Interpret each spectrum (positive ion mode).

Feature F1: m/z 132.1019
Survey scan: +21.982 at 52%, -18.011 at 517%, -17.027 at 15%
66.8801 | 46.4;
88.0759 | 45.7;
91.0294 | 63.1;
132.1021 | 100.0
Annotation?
Best ion formula, uncertain: C6H14NO2+. RT = 27 s Collision energy 35.

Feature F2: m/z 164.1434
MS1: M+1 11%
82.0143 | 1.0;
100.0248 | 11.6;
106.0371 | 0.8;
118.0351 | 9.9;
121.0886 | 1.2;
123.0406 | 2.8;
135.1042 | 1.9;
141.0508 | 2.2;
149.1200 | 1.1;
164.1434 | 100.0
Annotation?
Best ion formula, uncertain: C11H18N+. RT = 87 s Collision energy 35.

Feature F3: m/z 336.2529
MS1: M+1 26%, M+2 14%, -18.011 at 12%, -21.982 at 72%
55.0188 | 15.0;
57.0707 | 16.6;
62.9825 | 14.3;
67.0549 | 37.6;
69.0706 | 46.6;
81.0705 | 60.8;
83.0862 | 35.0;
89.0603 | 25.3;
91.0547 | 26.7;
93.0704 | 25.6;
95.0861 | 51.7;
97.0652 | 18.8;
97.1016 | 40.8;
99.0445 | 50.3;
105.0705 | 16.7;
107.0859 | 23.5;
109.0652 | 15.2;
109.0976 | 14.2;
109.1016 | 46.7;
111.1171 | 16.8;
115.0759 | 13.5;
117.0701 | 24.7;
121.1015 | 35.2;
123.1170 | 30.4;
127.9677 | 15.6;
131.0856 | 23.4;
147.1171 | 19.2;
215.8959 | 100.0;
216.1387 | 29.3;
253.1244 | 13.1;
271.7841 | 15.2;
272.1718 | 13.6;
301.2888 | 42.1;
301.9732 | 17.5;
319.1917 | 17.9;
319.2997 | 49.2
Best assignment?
Best ion formula, uncertain: C20H34NO3+. Confidence 0.83. RT = 89 s Collision energy 35.
Peak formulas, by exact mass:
  147.1171 C11H15+
  131.0856 C10H11+
  123.1170 C9H15+
  121.1015 C9H13+
  117.0701 C9H9+
  115.0759 C6H11O2+
  111.1171 C8H15+
  109.1016 C8H13+
  109.0652 C7H9O+
  107.0859 C8H11+
  105.0705 C8H9+
  99.0445 C5H7O2+
  97.1016 C7H13+
  97.0652 C6H9O+
  95.0861 C7H11+
  93.0704 C7H9+
  91.0547 C7H7+
  83.0862 C6H11+
  81.0705 C6H9+
  69.0706 C5H9+
  67.0549 C5H7+
  57.0707 C4H9+
  55.0188 C3H3O+

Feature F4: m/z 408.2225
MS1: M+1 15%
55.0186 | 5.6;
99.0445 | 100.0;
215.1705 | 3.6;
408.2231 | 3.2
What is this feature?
[M+NH4]+ of C18H30O9; best candidate, uncertain: C=CC(=O)OCCOCCOCCOCCOCCOCCOC(=O)C=C. Class: Carboxylic acids and derivatives. Confidence 0.63. RT = 93 s Collision energy 35.
Peak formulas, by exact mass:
  408.2231 C18H34NO9+ precursor
  99.0445 C5H7O2+
  55.0186 C3H3O+
Chance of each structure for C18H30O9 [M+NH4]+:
  C=CC(=O)OCCOCCOCCOCCOCCOCCOC(=O)C=C 0.63
  C=CC(=O)OC(C)OCCOCCOCCOCCOC(C)OC(=O)C=C 0.05
  none of these 0.32

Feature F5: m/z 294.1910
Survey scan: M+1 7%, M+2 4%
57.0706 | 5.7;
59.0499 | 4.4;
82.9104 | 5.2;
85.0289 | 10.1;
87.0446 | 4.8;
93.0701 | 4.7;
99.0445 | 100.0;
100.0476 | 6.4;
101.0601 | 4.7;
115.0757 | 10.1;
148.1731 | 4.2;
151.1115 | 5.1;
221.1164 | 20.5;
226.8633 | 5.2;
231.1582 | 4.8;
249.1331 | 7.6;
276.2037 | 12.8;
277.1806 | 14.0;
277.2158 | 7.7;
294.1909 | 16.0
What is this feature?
Likely formula C13H24O6 ([M+NH4]+, ion C13H28NO6+). A better scan would help confirm this. Confidence 0.79. RT = 100 s Collision energy 35.
Peak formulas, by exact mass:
  294.1909 C13H28NO6+ precursor
  249.1331 C11H21O6+
  151.1115 C10H15O+
  115.0757 C6H11O2+
  101.0601 C5H9O2+
  99.0445 C5H7O2+
  93.0701 C7H9+
  87.0446 C4H7O2+
  85.0289 C4H5O2+
  59.0499 C3H7O+
  57.0706 C4H9+

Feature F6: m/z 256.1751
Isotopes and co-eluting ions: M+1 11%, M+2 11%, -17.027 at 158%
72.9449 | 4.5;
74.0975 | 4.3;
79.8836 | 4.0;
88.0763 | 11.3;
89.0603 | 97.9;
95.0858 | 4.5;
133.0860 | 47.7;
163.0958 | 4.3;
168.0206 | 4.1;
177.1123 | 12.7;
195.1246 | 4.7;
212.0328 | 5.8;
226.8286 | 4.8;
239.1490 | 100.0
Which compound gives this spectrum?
Likely pentaethylene glycol, OCCOCCOCCOCCOCCO (C10H22O6, [M+NH4]+). Class: Organooxygen compounds. Confidence 0.89. RT = 119 s Collision energy 35.
Peak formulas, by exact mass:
  239.1490 C10H23O6+
  177.1123 C8H17O4+
  133.0860 C6H13O3+
  95.0858 C7H11+
  89.0603 C4H9O2+
Chance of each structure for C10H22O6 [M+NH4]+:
  pentaethylene glycol, OCCOCCOCCOCCOCCO 0.89
  none of these 0.11

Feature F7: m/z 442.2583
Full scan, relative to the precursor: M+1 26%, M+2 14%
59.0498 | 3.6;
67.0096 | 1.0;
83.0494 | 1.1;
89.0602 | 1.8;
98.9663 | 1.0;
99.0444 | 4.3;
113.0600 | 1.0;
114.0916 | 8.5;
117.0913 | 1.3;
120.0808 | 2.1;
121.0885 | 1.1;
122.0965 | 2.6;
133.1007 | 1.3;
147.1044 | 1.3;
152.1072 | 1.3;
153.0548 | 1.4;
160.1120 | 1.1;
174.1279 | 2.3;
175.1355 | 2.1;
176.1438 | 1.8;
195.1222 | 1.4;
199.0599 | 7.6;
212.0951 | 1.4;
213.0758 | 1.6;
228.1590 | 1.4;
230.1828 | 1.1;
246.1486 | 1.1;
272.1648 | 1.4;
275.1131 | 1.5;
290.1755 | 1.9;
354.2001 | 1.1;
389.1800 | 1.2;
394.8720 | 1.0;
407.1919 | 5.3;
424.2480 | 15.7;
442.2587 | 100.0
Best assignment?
Best ion formula, uncertain: C26H36NO5+. Confidence 0.79. RT = 124 s Collision energy 35.
Peak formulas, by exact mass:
  442.2587 C26H36NO5+ precursor
  424.2480 C26H34NO4+
  290.1755 C17H24NO3+
  272.1648 C17H22NO2+
  246.1486 C15H20NO2+
  213.0758 C10H13O5+
  199.0599 C9H11O5+
  195.1222 C8H19O5+
  176.1438 C12H18N+
  175.1355 C12H17N+•
  174.1279 C12H16N+
  160.1120 C11H14N+
  153.0548 C8H9O3+
  152.1072 C9H14NO+
  133.1007 C10H13+
  122.0965 C8H12N+
  120.0808 C8H10N+
  117.0913 C6H13O2+
  114.0916 C6H12NO+
  113.0600 C6H9O2+
  99.0444 C5H7O2+
  83.0494 C5H7O+
  59.0498 C3H7O+

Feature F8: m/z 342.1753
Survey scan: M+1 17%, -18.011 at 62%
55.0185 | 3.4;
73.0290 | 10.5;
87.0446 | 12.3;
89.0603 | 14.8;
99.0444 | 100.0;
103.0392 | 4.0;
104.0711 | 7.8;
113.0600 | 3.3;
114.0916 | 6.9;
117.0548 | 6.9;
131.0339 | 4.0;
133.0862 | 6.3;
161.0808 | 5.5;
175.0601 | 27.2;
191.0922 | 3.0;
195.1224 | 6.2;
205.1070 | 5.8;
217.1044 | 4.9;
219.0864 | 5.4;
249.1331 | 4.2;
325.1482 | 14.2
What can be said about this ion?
Likely formula C13H24O9 ([M+NH4]+, ion C13H28NO9+). Confidence 0.84. RT = 138 s Collision energy 35.
Peak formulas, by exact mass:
  249.1331 C11H21O6+
  205.1070 C9H17O5+
  195.1224 C8H19O5+
  175.0601 C7H11O5+
  161.0808 C7H13O4+
  133.0862 C6H13O3+
  131.0339 C5H7O4+
  117.0548 C5H9O3+
  99.0444 C5H7O2+
  89.0603 C4H9O2+
  87.0446 C4H7O2+
  73.0290 C3H5O2+

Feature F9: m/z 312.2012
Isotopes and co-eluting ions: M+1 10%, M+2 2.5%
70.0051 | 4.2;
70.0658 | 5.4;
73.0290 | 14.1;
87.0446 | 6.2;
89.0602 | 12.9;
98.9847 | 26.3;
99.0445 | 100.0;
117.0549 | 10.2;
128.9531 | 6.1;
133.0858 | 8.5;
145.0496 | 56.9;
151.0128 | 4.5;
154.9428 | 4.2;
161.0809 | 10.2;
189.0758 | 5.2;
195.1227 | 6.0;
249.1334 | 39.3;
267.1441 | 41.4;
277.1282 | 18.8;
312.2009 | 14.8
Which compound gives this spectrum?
Likely formula C13H26O7 ([M+NH4]+, ion C13H30NO7+). Class: Carboxylic acids and derivatives. Confidence 0.86. RT = 146 s Collision energy 35.
Peak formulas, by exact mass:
  312.2009 C13H30NO7+ precursor
  267.1441 C11H23O7+
  249.1334 C11H21O6+
  195.1227 C8H19O5+
  161.0809 C7H13O4+
  145.0496 C6H9O4+
  133.0858 C6H13O3+
  117.0549 C5H9O3+
  99.0445 C5H7O2+
  89.0602 C4H9O2+
  87.0446 C4H7O2+
  73.0290 C3H5O2+
Chance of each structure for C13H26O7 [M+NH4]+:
  CCOC(=O)CCOCCOCCOCCOCCO 0.35
  CCOCCOCCOCCOCCOCCC(=O)O 0.24
  none of these 0.41

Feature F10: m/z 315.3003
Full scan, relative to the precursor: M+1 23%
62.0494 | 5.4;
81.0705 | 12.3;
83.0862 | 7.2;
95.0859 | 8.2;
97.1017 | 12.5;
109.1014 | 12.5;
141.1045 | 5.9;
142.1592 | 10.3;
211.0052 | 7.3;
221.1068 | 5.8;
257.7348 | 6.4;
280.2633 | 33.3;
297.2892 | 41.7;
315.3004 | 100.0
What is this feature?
The ion is C18H39N2O2+. Confidence 0.93. RT = 155 s Collision energy 35.
Peak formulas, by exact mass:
  315.3004 C18H39N2O2+ precursor
  280.2633 C18H34NO+
  142.1592 C9H20N+
  109.1014 C8H13+
  97.1017 C7H13+
  95.0859 C7H11+
  83.0862 C6H11+
  81.0705 C6H9+

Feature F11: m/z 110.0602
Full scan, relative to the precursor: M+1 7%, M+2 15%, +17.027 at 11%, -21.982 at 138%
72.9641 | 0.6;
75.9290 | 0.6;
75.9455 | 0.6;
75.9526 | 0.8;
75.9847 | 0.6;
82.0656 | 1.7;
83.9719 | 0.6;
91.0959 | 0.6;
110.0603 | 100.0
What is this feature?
The ion is C6H8NO+. A better scan would help confirm this. RT = 159 s Collision energy 35.

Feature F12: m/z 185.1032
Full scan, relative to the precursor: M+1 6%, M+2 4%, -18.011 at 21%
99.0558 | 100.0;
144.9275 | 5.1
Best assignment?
Best ion formula, uncertain: C7H13N4O2+. Confidence 0.74. RT = 172 s Collision energy 35.
Peak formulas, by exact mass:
  99.0558 C4H7N2O+

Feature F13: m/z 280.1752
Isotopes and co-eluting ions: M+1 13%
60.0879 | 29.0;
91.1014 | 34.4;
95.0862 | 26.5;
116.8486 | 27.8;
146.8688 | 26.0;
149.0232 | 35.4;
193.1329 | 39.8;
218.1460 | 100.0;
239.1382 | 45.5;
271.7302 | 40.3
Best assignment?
Best ion formula, uncertain: C12H26NO6+. A better scan would help confirm this. Some main peaks are unassigned, so the spectrum may be mixed. RT = 182 s Collision energy 35.

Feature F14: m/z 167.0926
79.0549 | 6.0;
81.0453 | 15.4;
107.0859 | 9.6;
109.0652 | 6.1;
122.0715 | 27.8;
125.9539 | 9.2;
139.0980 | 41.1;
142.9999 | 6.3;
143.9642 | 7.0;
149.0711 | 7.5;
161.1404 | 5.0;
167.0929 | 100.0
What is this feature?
[M+H]+ of C7H10N4O; best candidate, uncertain: 4-amino-5-formamidomethyl-2-methylpyrimidine, Cc1ncc(CNC=O)c(N)n1. Confidence 0.62. The spectrum may be mixed. RT = 183 s Collision energy 35.
Peak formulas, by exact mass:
  167.0929 C7H11N4O+ precursor
  139.0980 C6H11N4+
  122.0715 C6H8N3+
  81.0453 C4H5N2+
Chance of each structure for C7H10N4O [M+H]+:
  4-amino-5-formamidomethyl-2-methylpyrimidine, Cc1ncc(CNC=O)c(N)n1 0.62
  N-[(Z)-3-(2-amino-1H-imidazol-5-yl)prop-2-enyl]formamide, Nc1ncc(C=CCNC=O)[nH]1 0.03
  none of these 0.35

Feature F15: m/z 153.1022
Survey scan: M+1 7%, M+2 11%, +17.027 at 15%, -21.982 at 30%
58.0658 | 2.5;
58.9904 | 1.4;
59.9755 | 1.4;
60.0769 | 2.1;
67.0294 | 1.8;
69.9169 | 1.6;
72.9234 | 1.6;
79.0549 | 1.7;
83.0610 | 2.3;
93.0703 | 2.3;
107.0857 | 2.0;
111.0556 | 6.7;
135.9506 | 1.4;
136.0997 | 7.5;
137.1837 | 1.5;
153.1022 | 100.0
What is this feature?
Best ion formula, uncertain: C8H13N2O+. Confidence 0.86. RT = 195 s Collision energy 35.
Peak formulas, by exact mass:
  153.1022 C8H13N2O+ precursor
  136.0997 C8H12N2+•
  111.0556 C5H7N2O+
  93.0703 C7H9+
  83.0610 C4H7N2+
  79.0549 C6H7+
  67.0294 C3H3N2+
  58.0658 C3H8N+
Chance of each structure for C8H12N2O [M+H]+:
  4-methyl-1-propylpyrazole-3-carbaldehyde, CCCn1cc(C)c(C=O)n1 0.11
  5-methyl-1-propan-2-ylimidazole-2-carbaldehyde, Cc1cnc(C=O)n1C(C)C 0.07
  4-propan-2-yl-1H-1,4-diazepin-5-one, CC(C)N1C=CNC=CC1=O 0.03
  none of these 0.79

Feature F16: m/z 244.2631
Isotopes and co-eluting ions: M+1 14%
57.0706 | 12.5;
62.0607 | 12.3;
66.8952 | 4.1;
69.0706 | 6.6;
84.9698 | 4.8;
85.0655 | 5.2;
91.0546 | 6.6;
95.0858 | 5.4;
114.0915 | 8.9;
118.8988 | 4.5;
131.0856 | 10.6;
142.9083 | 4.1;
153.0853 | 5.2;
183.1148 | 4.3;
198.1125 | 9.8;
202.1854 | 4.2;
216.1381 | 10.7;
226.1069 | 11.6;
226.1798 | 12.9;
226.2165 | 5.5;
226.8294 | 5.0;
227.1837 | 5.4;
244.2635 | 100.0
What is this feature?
Likely formula C15H33NO ([M+H]+, ion C15H34NO+). RT = 216 s Collision energy 35.

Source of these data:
Instrument: Q Exactive
Study design: Stable-isotope probing of natural marine microbial communities from Puget Sound seawater spiked with 13C7,15N-labelled homarine. Particulate samples were collected over a time course (0 to 96 hours) to track homarine degradation products, with unamended seawater as control.
Method: HILIC positive mode DDA
Dose: 90 nM
Setting: Puget Sound seawater, 8 m depth, summer
Time: 24 hours
Treatment: 13C7,15N-labelled homarine
Latitude and longitude as deposited: 48.15 N, 123.01 W
Material: marine particulate matter on filter
Title: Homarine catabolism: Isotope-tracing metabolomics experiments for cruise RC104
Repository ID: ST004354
